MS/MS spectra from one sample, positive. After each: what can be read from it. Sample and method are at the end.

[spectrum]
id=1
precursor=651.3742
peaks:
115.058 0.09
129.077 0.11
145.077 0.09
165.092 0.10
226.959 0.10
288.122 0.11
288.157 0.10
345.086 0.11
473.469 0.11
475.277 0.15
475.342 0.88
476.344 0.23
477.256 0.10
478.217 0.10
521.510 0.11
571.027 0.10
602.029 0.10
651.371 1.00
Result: Best ion formula, uncertain: C33H56NaO11+. This scan alone may not settle the call. Observed at 4.3 min.

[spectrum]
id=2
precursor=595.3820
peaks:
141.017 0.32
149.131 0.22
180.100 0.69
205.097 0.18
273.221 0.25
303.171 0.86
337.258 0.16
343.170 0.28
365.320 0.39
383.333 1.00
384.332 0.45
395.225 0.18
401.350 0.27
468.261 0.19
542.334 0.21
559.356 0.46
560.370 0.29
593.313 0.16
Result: The ion is C33H55O9+. This scan alone may not settle the call. Observed at 4.8 min.

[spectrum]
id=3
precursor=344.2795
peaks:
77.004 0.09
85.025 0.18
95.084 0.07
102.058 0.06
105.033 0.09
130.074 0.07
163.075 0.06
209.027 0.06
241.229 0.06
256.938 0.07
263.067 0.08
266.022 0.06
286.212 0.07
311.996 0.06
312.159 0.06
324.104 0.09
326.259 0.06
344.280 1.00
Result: Best ion formula, uncertain: C19H38NO4+. Observed at 5.0 min.

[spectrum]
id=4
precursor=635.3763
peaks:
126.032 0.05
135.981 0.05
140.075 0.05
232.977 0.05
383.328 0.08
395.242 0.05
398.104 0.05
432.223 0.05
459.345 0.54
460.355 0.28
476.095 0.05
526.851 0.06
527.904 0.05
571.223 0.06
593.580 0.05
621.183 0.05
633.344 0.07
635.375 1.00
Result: Best ion formula, uncertain: C33H56NaO10+. Observed at 4.8 min.
Peak formulas, by exact mass: 635.375 = C33H56NaO10+ precursor; 459.345 = C27H48NaO4+ loss of C6H8O6; 383.328 = C25H44NaO+

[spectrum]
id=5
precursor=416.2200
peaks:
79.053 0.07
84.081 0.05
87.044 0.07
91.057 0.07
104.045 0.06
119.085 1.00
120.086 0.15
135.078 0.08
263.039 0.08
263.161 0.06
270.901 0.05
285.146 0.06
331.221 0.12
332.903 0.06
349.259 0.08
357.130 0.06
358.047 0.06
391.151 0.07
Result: Small ions: 87.044 C4H7O2+, 84.081 C5H10N+. Observed at 5.1 min.

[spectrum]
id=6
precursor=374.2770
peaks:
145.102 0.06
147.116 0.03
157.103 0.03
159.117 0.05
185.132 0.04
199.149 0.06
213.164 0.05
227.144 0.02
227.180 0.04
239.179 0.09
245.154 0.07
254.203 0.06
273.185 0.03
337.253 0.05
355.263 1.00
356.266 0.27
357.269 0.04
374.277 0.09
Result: Small ions: 159.117 C12H15+, 145.102 C11H13+. Observed at 4.6 min.

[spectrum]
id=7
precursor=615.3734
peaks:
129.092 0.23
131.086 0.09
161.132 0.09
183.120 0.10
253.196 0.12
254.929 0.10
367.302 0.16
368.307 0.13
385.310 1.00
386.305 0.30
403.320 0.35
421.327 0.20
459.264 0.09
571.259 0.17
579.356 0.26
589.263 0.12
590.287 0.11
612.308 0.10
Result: Ion C32H55O11+, likely [M+H]+ of C32H54O11; structure open. Likely class: Steroids and steroid derivatives. Observed at 4.1 min.
Peak formulas, by exact mass: 579.356 = C32H51O9+ loss of 2 H2O; 403.320 = C26H43O3+; 385.310 = C26H41O2+; 253.196 = C19H25+; 161.132 = C12H17+; 131.086 = C10H11+; 129.092 = C7H13O2+
Possible structures for C32H54O11 [M+H]+ (probability): CC(O)C(O)CCC(C)C1CCC2C3C(O)CC4CC(OC5OC(C(=O)O)C(O)C(O)C5O)CCC4(C)C3CC(O)C12C (in silico) (8%); CC(CCC(CCO)OC1OC(C(=O)O)C(O)C(O)C1O)C1CCC2C3C(O)CC4CC(O)CCC4(C)C3CC(O)C12C (in silico) (4%); CC(CCC(O)CCO)C1CCC2C3C(O)CC4CC(OC5OC(C(=O)O)C(O)C(O)C5O)CCC4(C)C3CC(O)C12C (in silico) (3%); other (85%)

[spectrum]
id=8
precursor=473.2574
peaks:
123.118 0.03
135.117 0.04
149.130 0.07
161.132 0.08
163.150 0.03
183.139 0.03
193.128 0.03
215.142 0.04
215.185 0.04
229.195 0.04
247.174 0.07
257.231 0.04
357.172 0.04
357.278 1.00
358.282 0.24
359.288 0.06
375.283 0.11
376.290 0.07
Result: The ion is C24H41O7S+. This scan alone may not settle the call. Much of the strong signal is not assigned to this ion. Observed at 4.4 min.

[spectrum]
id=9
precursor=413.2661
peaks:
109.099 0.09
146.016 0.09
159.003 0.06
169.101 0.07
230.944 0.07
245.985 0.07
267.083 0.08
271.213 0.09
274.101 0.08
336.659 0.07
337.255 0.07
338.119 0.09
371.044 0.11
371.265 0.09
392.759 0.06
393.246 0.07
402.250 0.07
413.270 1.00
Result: Best ion formula, uncertain: C24H38NaO4+. This scan alone may not settle the call. Observed at 4.9 min.

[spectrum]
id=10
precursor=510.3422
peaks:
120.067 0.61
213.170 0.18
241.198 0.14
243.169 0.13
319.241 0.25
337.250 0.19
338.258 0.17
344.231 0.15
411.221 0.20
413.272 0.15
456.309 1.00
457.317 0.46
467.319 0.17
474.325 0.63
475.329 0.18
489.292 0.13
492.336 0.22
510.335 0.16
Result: The ion is C28H48NO7+. This scan alone may not settle the call. Observed at 4.1 min.

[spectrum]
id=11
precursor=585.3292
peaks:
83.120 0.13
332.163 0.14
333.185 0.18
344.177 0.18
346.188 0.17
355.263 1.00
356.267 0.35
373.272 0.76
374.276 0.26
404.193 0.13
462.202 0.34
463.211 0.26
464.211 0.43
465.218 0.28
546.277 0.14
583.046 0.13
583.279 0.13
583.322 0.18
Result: Ion C30H49O11+, likely [M+H]+ of C30H48O11; structure open. Much of the strong signal is not assigned to this ion. Observed at 4.2 min.

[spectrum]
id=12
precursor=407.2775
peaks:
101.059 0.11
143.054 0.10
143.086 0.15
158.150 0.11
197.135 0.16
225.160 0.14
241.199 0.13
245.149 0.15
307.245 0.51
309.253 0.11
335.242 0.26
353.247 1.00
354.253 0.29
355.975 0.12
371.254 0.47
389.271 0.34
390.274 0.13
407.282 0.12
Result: Best ion formula, uncertain: C24H39O5+. Observed at 4.3 min.

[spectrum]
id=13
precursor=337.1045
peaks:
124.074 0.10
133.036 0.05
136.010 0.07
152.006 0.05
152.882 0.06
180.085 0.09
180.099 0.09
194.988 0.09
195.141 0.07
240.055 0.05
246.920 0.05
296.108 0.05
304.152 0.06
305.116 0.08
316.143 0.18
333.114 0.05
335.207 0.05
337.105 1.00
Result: The ion is C18H18NaO5+. Another ion of the same compound would help confirm this. Observed at 4.7 min.

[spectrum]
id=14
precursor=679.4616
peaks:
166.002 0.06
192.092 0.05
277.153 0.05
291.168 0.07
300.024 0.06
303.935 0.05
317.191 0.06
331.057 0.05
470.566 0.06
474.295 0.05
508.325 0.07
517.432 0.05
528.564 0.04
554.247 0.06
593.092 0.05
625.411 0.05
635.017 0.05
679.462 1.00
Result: Best ion formula, uncertain: C33H68NaO12+. Another ion of the same compound would help confirm this. Observed at 5.1 min.

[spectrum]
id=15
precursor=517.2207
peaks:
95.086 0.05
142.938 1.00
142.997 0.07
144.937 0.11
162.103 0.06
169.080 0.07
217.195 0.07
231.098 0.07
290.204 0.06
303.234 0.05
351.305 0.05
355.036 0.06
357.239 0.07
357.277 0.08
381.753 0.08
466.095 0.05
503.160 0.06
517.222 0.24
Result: Small ions: 142.997 C5H3O5+, 95.086 C7H11+. Observed at 4.4 min.

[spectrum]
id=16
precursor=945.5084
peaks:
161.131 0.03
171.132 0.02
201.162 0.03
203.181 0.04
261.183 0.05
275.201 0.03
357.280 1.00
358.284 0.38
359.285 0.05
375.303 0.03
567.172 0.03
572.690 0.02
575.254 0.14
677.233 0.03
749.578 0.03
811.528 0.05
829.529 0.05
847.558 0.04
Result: Best ion formula, uncertain: C48H81O14S2+. This scan alone may not settle the call. Observed at 4.5 min.
Peak formulas, by exact mass: 847.558 = C48H79O12+ loss of H2O2S2; 261.183 = C17H25O2+; 203.181 = C15H23+

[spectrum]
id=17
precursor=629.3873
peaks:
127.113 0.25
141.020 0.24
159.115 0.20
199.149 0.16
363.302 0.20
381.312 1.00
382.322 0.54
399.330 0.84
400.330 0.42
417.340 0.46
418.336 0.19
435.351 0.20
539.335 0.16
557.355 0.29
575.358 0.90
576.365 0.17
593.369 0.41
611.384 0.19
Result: Ion C33H57O11+, likely [M+H]+ of C33H56O11; structure open. Observed at 4.3 min.

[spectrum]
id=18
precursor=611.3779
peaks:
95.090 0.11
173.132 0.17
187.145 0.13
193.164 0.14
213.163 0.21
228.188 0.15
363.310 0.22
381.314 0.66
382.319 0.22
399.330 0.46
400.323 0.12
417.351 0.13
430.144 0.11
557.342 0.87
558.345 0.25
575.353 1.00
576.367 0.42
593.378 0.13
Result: The ion is C33H55O10+. This scan alone may not settle the call. Observed at 4.3 min.

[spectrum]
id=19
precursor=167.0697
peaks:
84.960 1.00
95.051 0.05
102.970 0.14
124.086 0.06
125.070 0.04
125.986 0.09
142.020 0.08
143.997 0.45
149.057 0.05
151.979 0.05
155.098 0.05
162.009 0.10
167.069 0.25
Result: Best ion formula, uncertain: C9H11O3+. Much of the strong signal is not assigned to this ion. Observed at 5.0 min.

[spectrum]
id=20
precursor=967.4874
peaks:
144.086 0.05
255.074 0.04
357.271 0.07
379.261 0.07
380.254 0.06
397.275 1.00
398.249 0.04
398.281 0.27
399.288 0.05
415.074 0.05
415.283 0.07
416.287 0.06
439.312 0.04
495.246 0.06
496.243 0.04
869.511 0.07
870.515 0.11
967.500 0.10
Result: Best ion formula, uncertain: C48H80NaO14S2+. Observed at 4.4 min.
Peak formulas, by exact mass: 967.500 = C48H80NaO14S2+ precursor; 439.312 = C22H47O6S+

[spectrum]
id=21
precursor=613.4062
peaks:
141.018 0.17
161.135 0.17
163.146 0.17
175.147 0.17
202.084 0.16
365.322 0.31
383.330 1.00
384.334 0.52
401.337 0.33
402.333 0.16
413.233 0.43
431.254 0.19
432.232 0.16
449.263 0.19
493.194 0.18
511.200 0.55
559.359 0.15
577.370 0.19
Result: Best ion formula, uncertain: C37H57O7+. This scan alone may not settle the call. Much of the strong signal is not assigned to this ion. Observed at 4.8 min.

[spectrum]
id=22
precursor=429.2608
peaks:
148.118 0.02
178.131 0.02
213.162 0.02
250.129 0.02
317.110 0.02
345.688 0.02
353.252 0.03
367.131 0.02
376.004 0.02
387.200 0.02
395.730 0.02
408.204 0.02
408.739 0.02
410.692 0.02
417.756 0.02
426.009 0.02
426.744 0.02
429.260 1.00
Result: Best ion formula, uncertain: C24H38NaO5+. This scan alone may not settle the call. Observed at 4.3 min.

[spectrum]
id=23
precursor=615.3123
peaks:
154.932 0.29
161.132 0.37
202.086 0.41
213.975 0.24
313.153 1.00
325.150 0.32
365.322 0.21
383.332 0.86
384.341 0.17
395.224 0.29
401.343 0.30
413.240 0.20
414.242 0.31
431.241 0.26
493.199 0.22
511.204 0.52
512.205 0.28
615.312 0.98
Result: Best ion formula, uncertain: C33H44N4NaO6+. This scan alone may not settle the call. Observed at 4.7 min.
Peak formulas, by exact mass: 615.312 = C33H44N4NaO6+ precursor; 512.205 = C29H31NNaO6+ loss of C4H13N3; 365.322 = C27H41+; 202.086 = C12H12NO2+; 161.132 = C12H17+
Possible structures for C33H44N4O6 [M+Na]+ (probability): Urobilinogen, CCC1=C(C)C(Cc2[nH]c(Cc3[nH]c(CC4NC(=O)C(C)=C4CC)c(C)c3CCC(=O)O)c(CCC(=O)O)c2C)NC1=O (29%); other (71%)

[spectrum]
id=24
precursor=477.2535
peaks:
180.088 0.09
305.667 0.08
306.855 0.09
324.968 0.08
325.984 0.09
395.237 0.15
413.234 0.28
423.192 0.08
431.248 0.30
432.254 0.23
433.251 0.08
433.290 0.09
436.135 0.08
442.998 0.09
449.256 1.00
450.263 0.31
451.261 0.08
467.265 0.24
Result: Precursor loses CO to 449.256, CH2O2 to 431.248. Observed at 5.2 min.

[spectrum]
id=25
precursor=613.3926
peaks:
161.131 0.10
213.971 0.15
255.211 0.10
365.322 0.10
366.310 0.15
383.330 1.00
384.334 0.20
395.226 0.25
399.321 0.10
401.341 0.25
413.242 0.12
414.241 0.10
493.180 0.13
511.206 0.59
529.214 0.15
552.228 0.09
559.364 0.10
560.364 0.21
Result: Best ion formula, uncertain: C33H57O10+. Observed at 4.8 min.
Peak formulas, by exact mass: 559.364 = C33H51O7+ loss of 3 H2O; 413.242 = C18H37O10+; 401.341 = C27H45O2+; 395.226 = C18H35O9+; 383.330 = C27H43O+; 255.211 = C19H27+

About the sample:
Organism or sample type: Homo sapiens
Mass spectrometer: impact
Extract: ethanol-water (9:1)
Clinical group: healthy
Time: day 0
Material: feces
Method: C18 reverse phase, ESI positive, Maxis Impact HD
Title: Malawi Legume Study
Accession: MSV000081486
